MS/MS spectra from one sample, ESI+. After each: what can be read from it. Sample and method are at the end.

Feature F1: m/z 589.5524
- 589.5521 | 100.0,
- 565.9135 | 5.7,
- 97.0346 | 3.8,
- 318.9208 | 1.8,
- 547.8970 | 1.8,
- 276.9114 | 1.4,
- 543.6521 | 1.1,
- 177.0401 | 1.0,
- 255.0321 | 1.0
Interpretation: Best ion formula, uncertain: C37H74NaO3+. Another ion of the same compound would help confirm this. RT = 16.2 min Collision energy 30.

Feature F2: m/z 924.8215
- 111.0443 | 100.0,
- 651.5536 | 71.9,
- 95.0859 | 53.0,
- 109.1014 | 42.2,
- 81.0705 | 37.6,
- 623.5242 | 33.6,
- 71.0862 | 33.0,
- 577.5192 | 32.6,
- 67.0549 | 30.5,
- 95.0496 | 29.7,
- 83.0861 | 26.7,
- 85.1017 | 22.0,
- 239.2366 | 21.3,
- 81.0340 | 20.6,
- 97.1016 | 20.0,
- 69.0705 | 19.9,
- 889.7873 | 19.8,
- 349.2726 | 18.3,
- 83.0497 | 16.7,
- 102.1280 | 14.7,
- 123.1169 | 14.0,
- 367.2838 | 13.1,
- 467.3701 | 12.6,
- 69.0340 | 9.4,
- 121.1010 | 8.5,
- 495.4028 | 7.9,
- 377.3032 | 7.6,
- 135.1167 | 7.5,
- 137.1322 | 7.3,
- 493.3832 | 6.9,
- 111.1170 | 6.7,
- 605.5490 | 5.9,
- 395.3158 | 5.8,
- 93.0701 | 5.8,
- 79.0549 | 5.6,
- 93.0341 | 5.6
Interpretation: C56H110NO8+; most likely C56H106O8 as [M+NH4]+. No structure assigned. (p = 0.88) The spectrum may be mixed. RT = 16.2 min Collision energy 30.
Peaks:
889.7873 C56H105O7+ (loss of H2O + NH3)
623.5242 C38H71O6+
577.5192 C37H69O4+
395.3158 C24H43O4+
239.2366 C16H31O+
137.1322 C10H17+
135.1167 C10H15+
123.1169 C9H15+
121.1010 C9H13+
111.1170 C8H15+
111.0443 C6H7O2+
109.1014 C8H13+
97.1016 C7H13+
95.0859 C7H11+
95.0496 C6H7O+
93.0701 C7H9+
93.0341 C6H5O+
85.1017 C6H13+
83.0861 C6H11+
83.0497 C5H7O+
81.0705 C6H9+
81.0340 C5H5O+
79.0549 C6H7+
71.0862 C5H11+
69.0705 C5H9+
69.0340 C4H5O+
67.0549 C5H7+

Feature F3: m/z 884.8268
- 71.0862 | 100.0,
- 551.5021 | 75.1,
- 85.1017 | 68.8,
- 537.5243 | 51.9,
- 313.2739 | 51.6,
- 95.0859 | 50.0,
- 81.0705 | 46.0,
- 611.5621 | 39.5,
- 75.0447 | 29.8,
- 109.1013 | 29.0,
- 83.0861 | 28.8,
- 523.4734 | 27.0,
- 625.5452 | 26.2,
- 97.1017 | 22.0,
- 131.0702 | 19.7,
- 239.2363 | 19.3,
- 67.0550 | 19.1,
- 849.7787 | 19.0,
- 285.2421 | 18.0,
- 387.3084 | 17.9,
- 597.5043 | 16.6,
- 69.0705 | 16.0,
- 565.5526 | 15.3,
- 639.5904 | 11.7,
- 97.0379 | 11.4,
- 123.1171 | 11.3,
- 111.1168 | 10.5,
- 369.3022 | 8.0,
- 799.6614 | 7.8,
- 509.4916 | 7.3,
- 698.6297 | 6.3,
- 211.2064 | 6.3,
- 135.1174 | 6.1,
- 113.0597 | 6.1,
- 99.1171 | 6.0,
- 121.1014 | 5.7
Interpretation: Small ions: 135.1174 C10H15+, 131.0702 C6H11O3+, 123.1171 C9H15+, 121.1014 C9H13+, 113.0597 C6H9O2+, 111.1168 C8H15+, 109.1013 C8H13+, 99.1171 C7H15+, 97.1017 C7H13+, 95.0859 C7H11+, 85.1017 C6H13+, 83.0861 C6H11+, 81.0705 C6H9+, 75.0447 C3H7O2+. No confident formula. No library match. RT = 16.3 min Collision energy 30.

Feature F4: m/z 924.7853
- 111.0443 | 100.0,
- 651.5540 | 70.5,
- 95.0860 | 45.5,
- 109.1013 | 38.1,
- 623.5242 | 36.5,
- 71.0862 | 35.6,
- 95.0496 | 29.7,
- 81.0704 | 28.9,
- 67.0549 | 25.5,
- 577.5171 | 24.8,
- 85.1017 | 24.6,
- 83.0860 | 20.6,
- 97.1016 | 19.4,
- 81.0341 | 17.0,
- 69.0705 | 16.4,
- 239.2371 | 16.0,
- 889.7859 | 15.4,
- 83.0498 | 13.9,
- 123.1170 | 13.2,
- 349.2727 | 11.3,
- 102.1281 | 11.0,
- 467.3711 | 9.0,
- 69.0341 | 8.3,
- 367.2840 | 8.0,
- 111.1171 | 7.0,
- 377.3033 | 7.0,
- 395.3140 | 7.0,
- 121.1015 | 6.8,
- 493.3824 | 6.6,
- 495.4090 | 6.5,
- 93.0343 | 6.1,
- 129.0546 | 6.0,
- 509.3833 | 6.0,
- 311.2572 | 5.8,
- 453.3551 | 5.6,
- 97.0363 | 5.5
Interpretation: Small ions: 129.0546 C6H9O3+, 123.1170 C9H15+, 121.1015 C9H13+, 111.1171 C8H15+, 111.0443 C6H7O2+, 109.1013 C8H13+, 102.1281 C6H16N+, 97.1016 C7H13+, 95.0860 C7H11+, 95.0496 C6H7O+, 85.1017 C6H13+, 83.0860 C6H11+, 83.0498 C5H7O+, 81.0704 C6H9+, 81.0341 C5H5O+, 71.0862 C5H11+, 69.0341 C4H5O+. No confident formula. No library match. The spectrum may be mixed. RT = 16.3 min Collision energy 30.

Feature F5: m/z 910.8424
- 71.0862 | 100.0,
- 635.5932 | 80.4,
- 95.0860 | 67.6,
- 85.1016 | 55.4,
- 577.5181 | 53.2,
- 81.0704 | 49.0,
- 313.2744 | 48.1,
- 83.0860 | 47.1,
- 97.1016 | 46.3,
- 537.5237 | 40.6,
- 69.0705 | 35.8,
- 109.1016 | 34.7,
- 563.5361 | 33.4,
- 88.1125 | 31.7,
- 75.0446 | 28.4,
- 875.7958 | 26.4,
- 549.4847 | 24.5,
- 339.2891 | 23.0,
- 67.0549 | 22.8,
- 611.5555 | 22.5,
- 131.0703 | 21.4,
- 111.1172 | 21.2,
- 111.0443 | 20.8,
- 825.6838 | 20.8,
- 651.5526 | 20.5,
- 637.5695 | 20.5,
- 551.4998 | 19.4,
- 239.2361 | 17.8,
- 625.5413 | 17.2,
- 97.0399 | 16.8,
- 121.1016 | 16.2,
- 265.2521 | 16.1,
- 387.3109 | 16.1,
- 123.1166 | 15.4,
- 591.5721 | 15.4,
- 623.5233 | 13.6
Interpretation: Small ions: 131.0703 C6H11O3+, 121.1016 C9H13+, 111.1172 C8H15+, 111.0443 C6H7O2+, 109.1016 C8H13+, 97.1016 C7H13+, 97.0399 C4H5N2O+, 95.0860 C7H11+, 88.1125 C5H14N+, 85.1016 C6H13+, 83.0860 C6H11+, 81.0704 C6H9+, 75.0446 C3H7O2+, 71.0862 C5H11+, 69.0705 C5H9+. No confident formula. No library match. RT = 16.3 min Collision energy 30.

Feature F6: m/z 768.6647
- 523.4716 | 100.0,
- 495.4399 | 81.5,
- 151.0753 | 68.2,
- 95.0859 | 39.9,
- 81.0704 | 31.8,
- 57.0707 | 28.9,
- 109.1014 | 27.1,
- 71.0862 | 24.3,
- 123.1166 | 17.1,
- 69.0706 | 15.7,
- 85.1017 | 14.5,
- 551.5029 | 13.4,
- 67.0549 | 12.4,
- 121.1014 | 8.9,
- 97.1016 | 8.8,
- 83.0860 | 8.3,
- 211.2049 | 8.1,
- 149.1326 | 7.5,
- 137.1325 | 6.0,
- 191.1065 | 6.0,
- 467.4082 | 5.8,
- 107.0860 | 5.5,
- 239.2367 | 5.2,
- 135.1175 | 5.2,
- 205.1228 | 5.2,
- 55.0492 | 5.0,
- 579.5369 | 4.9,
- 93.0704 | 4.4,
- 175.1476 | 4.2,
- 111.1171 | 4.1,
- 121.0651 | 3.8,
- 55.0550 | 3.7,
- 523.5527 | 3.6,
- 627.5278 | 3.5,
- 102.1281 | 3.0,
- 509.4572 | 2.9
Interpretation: Best ion formula, uncertain: C53H86NO2+. This spectrum alone may not be enough to confirm it. (p = 0.76) The spectrum may be mixed. RT = 16.3 min Collision energy 30.
Peaks:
239.2367 C16H31O+
205.1228 C13H17O2+
191.1065 C12H15O2+
175.1476 C13H19+
151.0753 C9H11O2+
149.1326 C11H17+
137.1325 C10H17+
135.1175 C10H15+
123.1166 C9H15+
121.1014 C9H13+
111.1171 C8H15+
109.1014 C8H13+
107.0860 C8H11+
97.1016 C7H13+
95.0859 C7H11+
93.0704 C7H9+
85.1017 C6H13+
83.0860 C6H11+
81.0704 C6H9+
71.0862 C5H11+
69.0706 C5H9+
67.0549 C5H7+
57.0707 C4H9+
Ranked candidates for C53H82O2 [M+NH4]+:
plastochromanol 8, CC(C)=CCCC(C)=CCCC(C)=CCCC(C)=CCCC(C)=CCCC(C)=CCCC(C)=CCCC(C)=CCCC1(C)CCc2cc(O)c(C)c(C)c2O1 (0.21)
plastoquinol-9, CC(C)=CCCC(C)=CCCC(C)=CCCC(C)=CCCC(C)=CCCC(C)=CCCC(C)=CCCC(C)=CCCC(C)=CCc1cc(O)c(C)c(C)c1O (0.08)
something else (0.71)

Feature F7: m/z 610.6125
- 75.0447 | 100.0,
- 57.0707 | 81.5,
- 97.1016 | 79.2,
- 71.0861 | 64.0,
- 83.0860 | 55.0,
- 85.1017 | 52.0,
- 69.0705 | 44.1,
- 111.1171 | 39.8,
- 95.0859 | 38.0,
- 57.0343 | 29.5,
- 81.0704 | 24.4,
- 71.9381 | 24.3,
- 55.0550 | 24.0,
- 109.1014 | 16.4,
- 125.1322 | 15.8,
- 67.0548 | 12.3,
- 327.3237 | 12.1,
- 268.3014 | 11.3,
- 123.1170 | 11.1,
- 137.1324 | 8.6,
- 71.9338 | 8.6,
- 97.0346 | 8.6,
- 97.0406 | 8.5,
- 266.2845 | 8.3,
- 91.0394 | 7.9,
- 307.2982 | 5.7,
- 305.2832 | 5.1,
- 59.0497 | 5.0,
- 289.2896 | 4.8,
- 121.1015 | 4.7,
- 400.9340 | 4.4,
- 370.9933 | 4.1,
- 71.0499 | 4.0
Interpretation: Small ions: 137.1324 C10H17+, 123.1170 C9H15+, 111.1171 C8H15+, 109.1014 C8H13+, 97.1016 C7H13+, 95.0859 C7H11+, 91.0394 C3H7O3+, 85.1017 C6H13+, 83.0860 C6H11+, 81.0704 C6H9+, 75.0447 C3H7O2+, 71.0861 C5H11+, 69.0705 C5H9+, 67.0548 C5H7+. No confident formula. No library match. RT = 16.3 min Collision energy 30.

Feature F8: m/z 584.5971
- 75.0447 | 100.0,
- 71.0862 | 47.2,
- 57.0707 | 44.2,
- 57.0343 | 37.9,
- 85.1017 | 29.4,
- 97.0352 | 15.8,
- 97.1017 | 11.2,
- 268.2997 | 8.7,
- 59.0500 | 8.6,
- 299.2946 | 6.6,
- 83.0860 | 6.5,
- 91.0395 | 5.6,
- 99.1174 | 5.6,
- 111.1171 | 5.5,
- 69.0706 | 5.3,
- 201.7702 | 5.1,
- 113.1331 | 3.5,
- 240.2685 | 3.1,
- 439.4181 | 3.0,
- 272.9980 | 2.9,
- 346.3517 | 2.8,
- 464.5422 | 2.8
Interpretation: Best ion formula, uncertain: C37H78NO3+. RT = 16.4 min Collision energy 30.
Peaks:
299.2946 C19H39O2+
268.2997 C18H38N+
111.1171 C8H15+
99.1174 C7H15+
97.1017 C7H13+
91.0395 C3H7O3+
85.1017 C6H13+
83.0860 C6H11+
75.0447 C3H7O2+
71.0862 C5H11+
69.0706 C5H9+
59.0500 C3H7O+
57.0707 C4H9+
57.0343 C3H5O+

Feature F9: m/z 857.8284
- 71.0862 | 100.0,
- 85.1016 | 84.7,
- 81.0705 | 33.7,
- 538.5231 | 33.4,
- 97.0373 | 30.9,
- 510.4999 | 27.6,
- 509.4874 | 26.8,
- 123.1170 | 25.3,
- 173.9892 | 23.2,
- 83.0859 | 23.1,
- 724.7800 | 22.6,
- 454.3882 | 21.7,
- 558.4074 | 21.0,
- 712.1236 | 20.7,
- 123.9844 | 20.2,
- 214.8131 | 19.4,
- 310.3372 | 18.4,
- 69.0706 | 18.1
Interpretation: Small ions: 123.1170 C9H15+, 85.1016 C6H13+, 83.0859 C6H11+, 81.0705 C6H9+, 71.0862 C5H11+. No confident formula. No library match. RT = 16.4 min Collision energy 30.

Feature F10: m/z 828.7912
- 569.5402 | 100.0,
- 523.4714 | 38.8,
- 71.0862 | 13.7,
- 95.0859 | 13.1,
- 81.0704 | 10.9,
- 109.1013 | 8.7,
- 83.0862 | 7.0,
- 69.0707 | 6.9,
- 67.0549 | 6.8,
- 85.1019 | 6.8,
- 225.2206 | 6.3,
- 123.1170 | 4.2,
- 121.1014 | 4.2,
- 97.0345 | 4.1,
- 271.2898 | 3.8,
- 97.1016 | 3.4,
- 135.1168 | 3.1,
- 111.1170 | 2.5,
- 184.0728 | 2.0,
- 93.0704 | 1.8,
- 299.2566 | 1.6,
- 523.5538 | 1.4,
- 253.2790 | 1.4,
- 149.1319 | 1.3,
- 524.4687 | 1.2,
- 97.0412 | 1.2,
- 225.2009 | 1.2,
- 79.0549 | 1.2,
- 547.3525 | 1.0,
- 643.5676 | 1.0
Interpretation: Small ions: 109.1013 C8H13+, 95.0859 C7H11+, 83.0862 C6H11+, 81.0704 C6H9+. No confident formula. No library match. RT = 16.4 min Collision energy 30.

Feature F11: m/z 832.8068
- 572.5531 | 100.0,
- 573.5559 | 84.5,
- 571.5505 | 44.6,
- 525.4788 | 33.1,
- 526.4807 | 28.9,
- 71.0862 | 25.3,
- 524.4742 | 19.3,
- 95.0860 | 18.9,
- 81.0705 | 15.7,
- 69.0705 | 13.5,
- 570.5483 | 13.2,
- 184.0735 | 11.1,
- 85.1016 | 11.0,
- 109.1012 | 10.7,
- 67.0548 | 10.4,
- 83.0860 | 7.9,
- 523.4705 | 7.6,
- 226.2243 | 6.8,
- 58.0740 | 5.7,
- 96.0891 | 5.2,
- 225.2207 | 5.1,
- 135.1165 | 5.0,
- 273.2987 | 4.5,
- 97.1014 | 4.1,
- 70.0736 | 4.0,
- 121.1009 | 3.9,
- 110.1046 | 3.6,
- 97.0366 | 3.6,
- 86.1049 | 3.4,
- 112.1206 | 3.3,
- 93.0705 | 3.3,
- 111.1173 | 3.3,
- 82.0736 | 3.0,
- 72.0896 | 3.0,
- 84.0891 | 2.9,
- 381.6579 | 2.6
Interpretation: Small ions: 109.1012 C8H13+, 95.0860 C7H11+, 85.1016 C6H13+, 83.0860 C6H11+, 81.0705 C6H9+, 69.0705 C5H9+, 67.0548 C5H7+. No confident formula. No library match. RT = 16.4 min Collision energy 30.

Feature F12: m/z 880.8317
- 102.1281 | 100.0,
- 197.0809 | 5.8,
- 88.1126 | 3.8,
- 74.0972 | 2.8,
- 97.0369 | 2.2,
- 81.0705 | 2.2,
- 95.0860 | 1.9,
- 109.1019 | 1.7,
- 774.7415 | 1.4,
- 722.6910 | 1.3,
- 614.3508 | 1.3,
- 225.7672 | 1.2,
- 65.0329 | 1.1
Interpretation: Best ion formula, uncertain: C55H110NO6+. (p = 0.85). RT = 16.4 min Collision energy 30.
Peaks:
197.0809 C10H13O4+

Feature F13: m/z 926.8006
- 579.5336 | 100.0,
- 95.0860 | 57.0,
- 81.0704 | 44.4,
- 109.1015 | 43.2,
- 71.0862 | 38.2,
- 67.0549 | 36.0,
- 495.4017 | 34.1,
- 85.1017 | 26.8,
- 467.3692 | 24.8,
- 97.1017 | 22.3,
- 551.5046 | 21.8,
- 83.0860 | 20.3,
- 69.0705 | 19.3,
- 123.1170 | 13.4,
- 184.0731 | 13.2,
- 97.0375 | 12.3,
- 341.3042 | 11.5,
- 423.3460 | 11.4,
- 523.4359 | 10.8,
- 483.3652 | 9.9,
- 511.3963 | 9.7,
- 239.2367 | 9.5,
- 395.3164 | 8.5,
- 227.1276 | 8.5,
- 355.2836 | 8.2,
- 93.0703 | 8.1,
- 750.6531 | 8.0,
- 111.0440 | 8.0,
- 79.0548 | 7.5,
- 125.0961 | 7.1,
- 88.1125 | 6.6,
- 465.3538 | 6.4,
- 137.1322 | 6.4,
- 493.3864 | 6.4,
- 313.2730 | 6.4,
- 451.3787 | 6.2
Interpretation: Best ion formula, uncertain: C55H108NO9+. (p = 0.59). RT = 16.4 min Collision energy 30.
Peaks:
551.5046 C35H67O4+
523.4359 C32H59O5+
467.3692 C35H47+
465.3538 C35H45+
451.3787 C28H51O4+
395.3164 C24H43O4+
239.2367 C16H31O+
227.1276 C12H19O4+
184.0731 C9H12O4+•
137.1322 C10H17+
125.0961 C8H13O+
123.1170 C9H15+
111.0440 C6H7O2+
109.1015 C8H13+
97.1017 C7H13+
95.0860 C7H11+
93.0703 C7H9+
85.1017 C6H13+
83.0860 C6H11+
81.0704 C6H9+
79.0548 C6H7+
71.0862 C5H11+
69.0705 C5H9+
67.0549 C5H7+

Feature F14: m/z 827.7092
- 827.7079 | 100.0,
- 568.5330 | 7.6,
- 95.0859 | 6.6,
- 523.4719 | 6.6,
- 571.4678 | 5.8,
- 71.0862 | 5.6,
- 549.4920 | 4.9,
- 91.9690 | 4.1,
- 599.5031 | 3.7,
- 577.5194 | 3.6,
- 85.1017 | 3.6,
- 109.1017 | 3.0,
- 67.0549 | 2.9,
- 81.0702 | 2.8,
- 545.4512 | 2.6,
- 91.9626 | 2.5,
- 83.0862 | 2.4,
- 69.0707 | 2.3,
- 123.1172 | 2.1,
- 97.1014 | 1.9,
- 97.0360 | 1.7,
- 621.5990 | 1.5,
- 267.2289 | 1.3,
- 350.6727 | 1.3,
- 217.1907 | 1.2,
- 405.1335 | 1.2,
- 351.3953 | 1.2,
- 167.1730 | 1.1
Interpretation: Ion formula C51H96NaO6+; adduct and structure open. Likely class: Glycerolipids. (p = 0.93). RT = 16.4 min Collision energy 30.
Peaks:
827.7079 C51H96NaO6+ (precursor)
599.5031 C37H68NaO4+
123.1172 C9H15+
109.1017 C8H13+
97.1014 C7H13+
95.0859 C7H11+
85.1017 C6H13+
83.0862 C6H11+
81.0702 C6H9+
71.0862 C5H11+
69.0707 C5H9+
67.0549 C5H7+

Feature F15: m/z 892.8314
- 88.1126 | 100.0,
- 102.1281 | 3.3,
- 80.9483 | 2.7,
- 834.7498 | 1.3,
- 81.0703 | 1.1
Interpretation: Best ion formula, uncertain: C56H110NO6+. Likely class: Glycerolipids. (p = 0.89). RT = 16.4 min Collision energy 30.

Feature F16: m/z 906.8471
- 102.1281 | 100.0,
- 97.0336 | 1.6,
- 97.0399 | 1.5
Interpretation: Best ion formula, uncertain: C57H112NO6+. (p = 0.90). RT = 16.4 min Collision energy 30.

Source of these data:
Species: Mus musculus
MS platform: Thermo Q Exactive Plus Orbitrap
Study design: Mouse N2A cells lacking Piezo1 were transfected with an empty tdTomato vector (mock), TMEM120A or TMEM120B. Lipid profiles were compared to test whether TMEM120A changes cellular lipid content, which could explain its inhibition of PIEZO2 channels.
Method: positive ionization, reversed phase lipidomics
Time: 48 hours after transfection
Material: Neuro2A cells
Strain: N2A Piezo1 knockout cell line
Sample: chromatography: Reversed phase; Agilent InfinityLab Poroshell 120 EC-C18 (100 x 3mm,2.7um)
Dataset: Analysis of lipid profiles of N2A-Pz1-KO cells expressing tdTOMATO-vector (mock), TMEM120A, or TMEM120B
